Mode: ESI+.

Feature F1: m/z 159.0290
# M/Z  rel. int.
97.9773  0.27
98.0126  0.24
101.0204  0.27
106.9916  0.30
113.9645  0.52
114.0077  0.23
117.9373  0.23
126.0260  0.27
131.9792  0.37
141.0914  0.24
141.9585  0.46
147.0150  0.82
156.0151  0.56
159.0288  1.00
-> Precursor loses CH3NO to 114.0077. RT = 0.5 min

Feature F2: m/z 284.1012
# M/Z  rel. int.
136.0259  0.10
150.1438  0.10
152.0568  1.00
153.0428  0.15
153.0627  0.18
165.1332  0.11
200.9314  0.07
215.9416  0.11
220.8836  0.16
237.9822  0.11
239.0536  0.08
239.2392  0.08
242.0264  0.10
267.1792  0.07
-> Ion C10H14N5O5+, likely [M+H]+ of C10H13N5O5; structure open. Class: Purine nucleosides. This scan alone may not settle the call. RT = 1.1 min.
Chance of each structure for C10H13N5O5 [M+H]+: Guanosine, Nc1nc2c(ncn2C2OC(CO)C(O)C2O)c(=O)[nH]1 35%; not listed 65%
Peak formulas, by exact mass: 153.0428 C5H5N4O2+; 152.0568 C4H10NO5+

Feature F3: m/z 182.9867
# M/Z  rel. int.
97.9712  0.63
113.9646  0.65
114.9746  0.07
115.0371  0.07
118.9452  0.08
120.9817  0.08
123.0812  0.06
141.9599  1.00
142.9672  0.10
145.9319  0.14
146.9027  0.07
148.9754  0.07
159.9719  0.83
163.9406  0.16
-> Likely inorganic or metal-containing ion. RT = 1.8 min

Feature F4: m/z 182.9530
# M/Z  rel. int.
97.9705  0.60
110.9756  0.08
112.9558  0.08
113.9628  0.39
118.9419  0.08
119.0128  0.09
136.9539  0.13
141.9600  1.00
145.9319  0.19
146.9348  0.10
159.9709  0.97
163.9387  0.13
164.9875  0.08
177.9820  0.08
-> Likely inorganic or metal-containing ion. RT = 2.3 min

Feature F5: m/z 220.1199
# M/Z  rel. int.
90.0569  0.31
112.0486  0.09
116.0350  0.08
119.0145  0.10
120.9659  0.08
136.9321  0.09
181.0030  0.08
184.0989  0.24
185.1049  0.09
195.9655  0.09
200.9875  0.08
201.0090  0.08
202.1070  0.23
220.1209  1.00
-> Precursor loses 2 H2O to 184.0989. RT = 2.8 min

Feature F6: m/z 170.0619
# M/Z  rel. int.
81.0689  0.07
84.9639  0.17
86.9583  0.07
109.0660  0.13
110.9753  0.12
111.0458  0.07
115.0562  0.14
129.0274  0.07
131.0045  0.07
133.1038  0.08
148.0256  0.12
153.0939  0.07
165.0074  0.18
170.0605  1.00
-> Unassigned. RT = 2.9 min

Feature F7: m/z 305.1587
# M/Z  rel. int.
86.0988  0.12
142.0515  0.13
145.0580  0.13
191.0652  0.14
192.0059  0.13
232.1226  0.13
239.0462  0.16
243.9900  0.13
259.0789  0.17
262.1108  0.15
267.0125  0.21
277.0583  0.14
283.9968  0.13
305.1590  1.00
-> Ion formula probably C12H26NaO7+. This ion alone may not settle the call. Some main peaks are unassigned, so the spectrum may be mixed. RT = 3.5 min

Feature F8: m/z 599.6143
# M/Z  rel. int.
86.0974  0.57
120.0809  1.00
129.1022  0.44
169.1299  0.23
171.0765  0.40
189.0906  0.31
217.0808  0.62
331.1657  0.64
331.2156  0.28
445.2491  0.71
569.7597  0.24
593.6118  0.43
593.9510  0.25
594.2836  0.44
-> No annotation. RT = 3.8 min

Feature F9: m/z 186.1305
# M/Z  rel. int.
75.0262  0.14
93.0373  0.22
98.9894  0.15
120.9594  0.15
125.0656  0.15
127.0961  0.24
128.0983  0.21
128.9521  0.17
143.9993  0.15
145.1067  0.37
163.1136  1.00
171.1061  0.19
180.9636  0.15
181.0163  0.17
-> Not annotated. RT = 4.4 min

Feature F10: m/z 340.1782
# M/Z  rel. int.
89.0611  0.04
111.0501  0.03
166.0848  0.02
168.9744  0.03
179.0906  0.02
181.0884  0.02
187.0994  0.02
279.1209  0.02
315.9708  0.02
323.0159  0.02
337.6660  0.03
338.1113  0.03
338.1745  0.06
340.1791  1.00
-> No confident match or formula. RT = 4.5 min

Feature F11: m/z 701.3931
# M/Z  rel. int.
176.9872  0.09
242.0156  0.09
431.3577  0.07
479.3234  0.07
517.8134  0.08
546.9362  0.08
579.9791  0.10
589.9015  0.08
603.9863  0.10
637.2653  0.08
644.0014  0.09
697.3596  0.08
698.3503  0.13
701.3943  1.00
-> Ion formula probably C30H62NaO16+. This ion alone may not settle the call. RT = 4.6 min

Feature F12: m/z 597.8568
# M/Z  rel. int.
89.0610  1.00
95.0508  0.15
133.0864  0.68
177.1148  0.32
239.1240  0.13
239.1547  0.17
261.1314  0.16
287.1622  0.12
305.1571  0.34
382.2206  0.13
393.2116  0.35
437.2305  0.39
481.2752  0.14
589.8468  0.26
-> No annotation. RT = 4.9 min

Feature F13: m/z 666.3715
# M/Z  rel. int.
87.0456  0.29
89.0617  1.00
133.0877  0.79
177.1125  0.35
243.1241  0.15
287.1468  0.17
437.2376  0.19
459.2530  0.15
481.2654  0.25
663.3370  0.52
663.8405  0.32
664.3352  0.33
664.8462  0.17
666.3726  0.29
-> Unknown. RT = 5.0 min

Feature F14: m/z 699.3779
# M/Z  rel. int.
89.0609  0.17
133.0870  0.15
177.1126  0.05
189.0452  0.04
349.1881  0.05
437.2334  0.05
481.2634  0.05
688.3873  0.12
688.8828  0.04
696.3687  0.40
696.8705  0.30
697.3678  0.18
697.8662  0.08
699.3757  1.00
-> No confident match or formula. RT = 5.1 min

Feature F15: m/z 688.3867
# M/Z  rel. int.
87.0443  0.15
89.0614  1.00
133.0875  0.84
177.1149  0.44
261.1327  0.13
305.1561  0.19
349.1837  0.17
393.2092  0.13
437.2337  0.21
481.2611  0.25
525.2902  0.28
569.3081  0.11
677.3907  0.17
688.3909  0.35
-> Unknown. RT = 5.1 min

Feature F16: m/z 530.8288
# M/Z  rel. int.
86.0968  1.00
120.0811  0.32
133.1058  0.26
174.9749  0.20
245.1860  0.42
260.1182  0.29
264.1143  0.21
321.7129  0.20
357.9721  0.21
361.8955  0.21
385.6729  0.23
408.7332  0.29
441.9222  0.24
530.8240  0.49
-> No confident match or formula. RT = 5.5 min

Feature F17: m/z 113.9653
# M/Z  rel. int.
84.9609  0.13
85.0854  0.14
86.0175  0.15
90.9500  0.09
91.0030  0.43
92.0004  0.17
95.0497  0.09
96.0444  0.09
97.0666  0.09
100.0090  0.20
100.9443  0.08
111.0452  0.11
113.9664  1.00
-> Unknown. RT = 5.8 min

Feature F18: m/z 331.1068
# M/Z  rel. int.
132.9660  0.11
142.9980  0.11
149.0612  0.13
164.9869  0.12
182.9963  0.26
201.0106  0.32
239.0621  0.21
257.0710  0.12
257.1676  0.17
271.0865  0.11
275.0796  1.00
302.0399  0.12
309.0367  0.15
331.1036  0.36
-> Precursor loses C2H4O2 to 271.0865. RT = 5.9 min

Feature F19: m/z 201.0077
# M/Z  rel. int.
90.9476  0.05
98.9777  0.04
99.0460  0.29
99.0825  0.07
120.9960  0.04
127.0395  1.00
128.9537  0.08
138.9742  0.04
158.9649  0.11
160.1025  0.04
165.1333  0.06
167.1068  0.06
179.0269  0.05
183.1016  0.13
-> Candidate ion formulas, none certain: C5H5N4O3S+ (35% of fragment height). RT = 6.0 min

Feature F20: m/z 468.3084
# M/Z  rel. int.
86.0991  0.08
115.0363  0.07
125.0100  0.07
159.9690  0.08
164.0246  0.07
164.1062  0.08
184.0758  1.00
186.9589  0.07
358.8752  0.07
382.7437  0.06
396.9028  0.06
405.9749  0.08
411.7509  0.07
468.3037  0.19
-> Ion formula probably C22H47NO7P+. Class: Glycerophospholipids. RT = 7.5 min.
Peak formulas, by exact mass: 184.0758 C5H15NO4P+

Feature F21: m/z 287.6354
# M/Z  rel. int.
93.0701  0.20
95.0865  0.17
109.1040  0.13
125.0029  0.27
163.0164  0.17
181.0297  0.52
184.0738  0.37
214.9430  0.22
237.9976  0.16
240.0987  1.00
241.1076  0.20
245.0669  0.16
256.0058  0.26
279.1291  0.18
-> Not annotated. RT = 8.0 min

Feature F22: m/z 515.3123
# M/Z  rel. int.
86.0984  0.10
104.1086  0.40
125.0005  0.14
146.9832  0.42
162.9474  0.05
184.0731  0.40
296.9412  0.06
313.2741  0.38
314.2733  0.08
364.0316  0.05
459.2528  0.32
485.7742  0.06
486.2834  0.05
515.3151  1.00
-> Precursor loses C4H8 to 459.2528. RT = 8.2 min

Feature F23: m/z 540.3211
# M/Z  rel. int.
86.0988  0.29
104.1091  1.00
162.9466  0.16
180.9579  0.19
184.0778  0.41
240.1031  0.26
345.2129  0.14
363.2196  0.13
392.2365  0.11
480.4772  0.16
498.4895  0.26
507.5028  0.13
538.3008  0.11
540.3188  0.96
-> No confident match or formula. RT = 8.4 min

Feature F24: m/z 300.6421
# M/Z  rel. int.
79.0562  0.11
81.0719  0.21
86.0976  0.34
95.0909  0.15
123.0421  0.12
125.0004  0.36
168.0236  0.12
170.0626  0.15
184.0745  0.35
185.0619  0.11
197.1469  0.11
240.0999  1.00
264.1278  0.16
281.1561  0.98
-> Unknown. RT = 8.4 min

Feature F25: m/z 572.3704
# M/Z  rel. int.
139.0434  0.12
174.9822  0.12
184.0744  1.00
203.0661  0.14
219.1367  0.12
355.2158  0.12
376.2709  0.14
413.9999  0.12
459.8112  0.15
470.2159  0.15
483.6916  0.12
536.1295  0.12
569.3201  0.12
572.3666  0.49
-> Ion formula probably C30H55NO7P+. RT = 8.7 min

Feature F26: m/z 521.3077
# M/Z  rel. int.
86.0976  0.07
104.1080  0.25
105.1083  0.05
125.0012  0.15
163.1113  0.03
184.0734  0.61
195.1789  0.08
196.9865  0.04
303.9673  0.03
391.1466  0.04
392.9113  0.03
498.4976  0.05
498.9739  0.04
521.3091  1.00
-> No annotation. RT = 9.4 min

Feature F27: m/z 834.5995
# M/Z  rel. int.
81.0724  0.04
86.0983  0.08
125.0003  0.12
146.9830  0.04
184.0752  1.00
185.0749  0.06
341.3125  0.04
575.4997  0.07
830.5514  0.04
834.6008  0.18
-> Probably PC 40:6, C48H84NO8P, as [M+H]+. This scan alone may not settle the call. RT = 10.6 min.
Peak formulas, by exact mass: 834.6008 C48H85NO8P+ (precursor); 184.0752 C5H15NO4P+; 125.0003 C2H6O4P+

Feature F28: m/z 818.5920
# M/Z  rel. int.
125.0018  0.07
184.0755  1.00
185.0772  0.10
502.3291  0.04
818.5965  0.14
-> Probably PC 36:2;O2, C44H84NO10P, as [M+H]+. RT = 10.6 min.
Peak formulas, by exact mass: 818.5965 C44H85NO10P+ (precursor); 184.0755 C5H15NO4P+; 125.0018 C2H6O4P+

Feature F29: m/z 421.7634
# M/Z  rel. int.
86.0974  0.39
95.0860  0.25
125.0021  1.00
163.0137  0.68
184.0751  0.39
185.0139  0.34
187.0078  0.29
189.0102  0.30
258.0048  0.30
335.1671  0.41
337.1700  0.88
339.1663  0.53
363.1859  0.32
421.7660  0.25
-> No annotation. RT = 11.2 min

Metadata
Source: Mus musculus
MS platform: maXis 4G
Preparation in this study: Plasma extracted with 100% methanol, lyophilized, resuspended in 50:50 methanol:water; undiluted and 10x dilution injected; LC-MS/MS on maXis 4G qTOF.
Setting: specific-pathogen-free
Dose: 10x dilution
Extract: methanol
Material: peripheral blood plasma
Study: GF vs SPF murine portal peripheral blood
